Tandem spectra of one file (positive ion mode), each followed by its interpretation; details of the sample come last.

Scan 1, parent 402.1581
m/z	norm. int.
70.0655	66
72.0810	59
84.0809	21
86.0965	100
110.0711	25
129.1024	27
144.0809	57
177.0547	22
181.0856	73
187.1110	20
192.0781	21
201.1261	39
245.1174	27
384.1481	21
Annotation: Neutral losses: H2O to 384.1481. Tentative formulas, best first: C20H25N3O4P+ 0.56; C21H25ClN3O3+ 0.41. The first would be C20H24N3O4P as [M+H]+. Under C20H25N3O4P+: assigned ions: 384.1481 C20H23N3O3P+, 192.0781 C7H15NO3P+, 187.1110 C13H15O+, 144.0809 C10H10N+, 129.1024 C6H13N2O+, 110.0711 C5H8N3+, 86.0965 C5H12N+, 84.0809 C5H10N+, 72.0810 C4H10N+, 70.0655 C4H8N+. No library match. Retention 1.4 min.

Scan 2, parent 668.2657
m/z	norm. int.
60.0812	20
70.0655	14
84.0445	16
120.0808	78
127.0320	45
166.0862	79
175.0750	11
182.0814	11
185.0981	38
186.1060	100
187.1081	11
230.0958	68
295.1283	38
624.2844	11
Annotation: Low-mass fragments fit 120.0808 C8H10N+, 84.0445 C4H6NO+, 70.0655 C4H8N+, 60.0812 C3H10N+. Commonly read as 120.0808 (phenylalanine immonium), 84.0445 (glutamate or glutamine fragment), though other structures fit. Formula: undetermined. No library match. Retention 1.4 min.

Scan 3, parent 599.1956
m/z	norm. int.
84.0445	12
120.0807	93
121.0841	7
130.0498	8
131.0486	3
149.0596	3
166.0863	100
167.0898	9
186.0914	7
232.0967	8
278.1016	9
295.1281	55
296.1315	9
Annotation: Low-mass fragments fit 130.0498 C5H8NO3+, 120.0807 C8H10N+, 84.0445 C4H6NO+. Commonly read as 120.0807 (phenylalanine immonium), though other structures fit. Formula: undetermined. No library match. Retention 1.4 min.

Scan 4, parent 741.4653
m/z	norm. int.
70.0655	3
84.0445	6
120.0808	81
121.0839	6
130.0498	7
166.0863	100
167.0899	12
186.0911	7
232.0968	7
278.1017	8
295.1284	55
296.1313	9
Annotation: Low-mass fragments fit 130.0498 C5H8NO3+, 120.0808 C8H10N+, 84.0445 C4H6NO+. Commonly read as 120.0808 (phenylalanine immonium), though other structures fit. Formula: undetermined. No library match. Retention 1.4 min.

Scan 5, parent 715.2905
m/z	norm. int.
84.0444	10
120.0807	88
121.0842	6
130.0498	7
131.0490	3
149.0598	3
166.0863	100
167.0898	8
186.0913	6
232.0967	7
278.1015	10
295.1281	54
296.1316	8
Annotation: Tentative formulas, best first: C24H51N4O18S+ 0.86. Under C24H51N4O18S+: fragment formulas: 232.0967 C13H14NO3+, 186.0913 C12H12NO+, 166.0863 C9H12NO2+, 130.0498 C5H8NO3+, 120.0807 C8H10N+, 84.0444 C4H6NO+. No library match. Retention 1.4 min.

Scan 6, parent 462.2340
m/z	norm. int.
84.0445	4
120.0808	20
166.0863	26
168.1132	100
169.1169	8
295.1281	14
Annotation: Best ion formula, uncertain: C21H36NO10+. A better scan would help confirm this. Retention 1.4 min.

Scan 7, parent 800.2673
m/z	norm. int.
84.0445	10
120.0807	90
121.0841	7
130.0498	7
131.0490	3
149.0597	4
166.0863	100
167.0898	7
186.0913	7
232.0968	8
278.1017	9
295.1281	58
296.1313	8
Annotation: Low-mass fragments fit 130.0498 C5H8NO3+, 120.0807 C8H10N+, 84.0445 C4H6NO+. Commonly read as 120.0807 (phenylalanine immonium), though other structures fit. Formula: undetermined. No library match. Retention 1.5 min.

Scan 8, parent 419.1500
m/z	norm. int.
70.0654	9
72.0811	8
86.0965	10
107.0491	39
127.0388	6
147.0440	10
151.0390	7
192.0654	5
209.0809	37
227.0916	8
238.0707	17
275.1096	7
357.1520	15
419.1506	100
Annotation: Low-mass fragments fit 86.0965 C5H12N+, 72.0811 C4H10N+, 70.0654 C4H8N+. Commonly read as 86.0965 (leucine or isoleucine immonium), 70.0654 (proline immonium), though other structures fit. Formula: undetermined. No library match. Retention 1.5 min.

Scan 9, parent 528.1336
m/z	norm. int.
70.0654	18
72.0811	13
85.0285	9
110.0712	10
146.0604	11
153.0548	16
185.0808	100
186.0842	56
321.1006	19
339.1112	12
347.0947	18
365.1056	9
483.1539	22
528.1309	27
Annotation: Ion C20H27NNaO14+, likely [M+Na]+ of C20H27NO14; structure open. A better scan would help confirm this. Retention 1.5 min.
Chance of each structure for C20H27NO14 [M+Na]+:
  16% DIBOA + O-Hex-Hex, O=C1C(OC2OC(CO)C(OC3OC(CO)C(O)C(O)C3O)C(O)C2O)Oc2ccccc2N1O
  7% O=C1C(OC2OC(COC3OC(CO)C(O)C(O)C3O)C(O)C(O)C2O)Oc2ccccc2N1O (in silico)
  77% other
Annotated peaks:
  528.1309 = C20H27NNaO14+ precursor
  347.0947 = C12H20NaO10+ (C8H7NO4 lost)
  339.1112 = C19H17NO5+•
  321.1006 = C19H15NO4+•
  185.0808 = C9H13O4+
  153.0548 = C8H9O3+
  146.0604 = C9H8NO+
  85.0285 = C4H5O2+
  72.0811 = C4H10N+
  70.0654 = C4H8N+

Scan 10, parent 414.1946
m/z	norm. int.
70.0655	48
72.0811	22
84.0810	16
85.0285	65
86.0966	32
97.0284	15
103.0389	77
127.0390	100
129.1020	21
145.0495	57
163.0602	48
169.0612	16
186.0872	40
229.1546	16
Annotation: Best ion formula, uncertain: C16H32NO11+. A better scan would help confirm this. Retention 1.6 min.
Annotated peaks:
  163.0602 = C6H11O5+
  145.0495 = C6H9O4+
  127.0390 = C6H7O3+
  103.0389 = C4H7O3+
  97.0284 = C5H5O2+
  85.0285 = C4H5O2+

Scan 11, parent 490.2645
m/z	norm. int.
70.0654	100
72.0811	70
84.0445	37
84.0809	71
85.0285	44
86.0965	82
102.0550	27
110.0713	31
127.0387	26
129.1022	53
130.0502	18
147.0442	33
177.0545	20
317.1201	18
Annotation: Low-mass fragments fit 130.0502 C5H8NO3+, 102.0550 C4H8NO2+, 86.0965 C5H12N+, 85.0285 C4H5O2+, 84.0809 C5H10N+, 84.0445 C4H6NO+, 72.0811 C4H10N+, 70.0654 C4H8N+. Commonly read as 86.0965 (leucine or isoleucine immonium), 84.0809 (lysine or pipecolate immonium), 84.0445 (glutamate or glutamine fragment), though other structures fit. Formula: undetermined. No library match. Retention 1.6 min.

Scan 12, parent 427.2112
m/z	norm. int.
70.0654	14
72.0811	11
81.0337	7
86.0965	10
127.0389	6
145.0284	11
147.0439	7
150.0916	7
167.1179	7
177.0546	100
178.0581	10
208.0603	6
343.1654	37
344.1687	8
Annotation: Low-mass fragments fit 150.0916 C9H12NO+, 86.0965 C5H12N+, 72.0811 C4H10N+, 70.0654 C4H8N+. Formula: undetermined. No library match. Retention 1.6 min.

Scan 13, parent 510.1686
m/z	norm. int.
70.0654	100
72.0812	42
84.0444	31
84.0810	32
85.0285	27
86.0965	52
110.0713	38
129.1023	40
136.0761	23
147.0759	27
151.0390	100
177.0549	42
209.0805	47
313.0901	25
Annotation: Low-mass fragments fit 147.0759 C5H11N2O3+, 136.0761 C8H10NO+, 86.0965 C5H12N+, 85.0285 C4H5O2+, 84.0810 C5H10N+, 84.0444 C4H6NO+, 72.0812 C4H10N+, 70.0654 C4H8N+. Commonly read as 136.0761 (tyrosine immonium), 86.0965 (leucine or isoleucine immonium), 84.0810 (lysine or pipecolate immonium), though other structures fit. Formula: undetermined. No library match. Retention 1.6 min.

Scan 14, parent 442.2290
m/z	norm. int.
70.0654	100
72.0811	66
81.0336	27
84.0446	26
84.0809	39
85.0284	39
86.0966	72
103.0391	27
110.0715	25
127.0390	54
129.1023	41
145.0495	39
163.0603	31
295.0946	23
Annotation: Low-mass fragments fit 103.0391 C4H7O3+, 86.0966 C5H12N+, 85.0284 C4H5O2+, 84.0809 C5H10N+, 84.0446 C4H6NO+, 72.0811 C4H10N+, 70.0654 C4H8N+. Commonly read as 86.0966 (leucine or isoleucine immonium), 84.0809 (lysine or pipecolate immonium), 84.0446 (glutamate or glutamine fragment), though other structures fit. Formula: undetermined. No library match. Retention 1.7 min.

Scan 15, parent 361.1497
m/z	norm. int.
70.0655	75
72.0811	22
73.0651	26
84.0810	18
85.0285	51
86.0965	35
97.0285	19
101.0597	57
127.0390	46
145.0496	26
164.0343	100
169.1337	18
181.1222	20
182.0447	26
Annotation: Low-mass fragments fit 86.0965 C5H12N+, 85.0285 C4H5O2+, 84.0810 C5H10N+, 73.0651 C4H9O+, 72.0811 C4H10N+, 70.0655 C4H8N+. Commonly read as 86.0965 (leucine or isoleucine immonium), 84.0810 (lysine or pipecolate immonium), 70.0655 (proline immonium), though other structures fit. Tentative formulas, best first: C17H21N4O5+ 0.15. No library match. Retention 1.7 min.

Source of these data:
Organism: Mus musculus
Acquired on: Q Exactive
Study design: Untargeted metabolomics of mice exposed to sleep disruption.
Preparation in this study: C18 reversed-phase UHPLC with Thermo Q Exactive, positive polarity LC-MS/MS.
Treatment: sleep disruption (group not specified)
Strain: C57BL/6N
Method: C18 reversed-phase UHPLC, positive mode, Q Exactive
Dataset: ONR MouseStudy
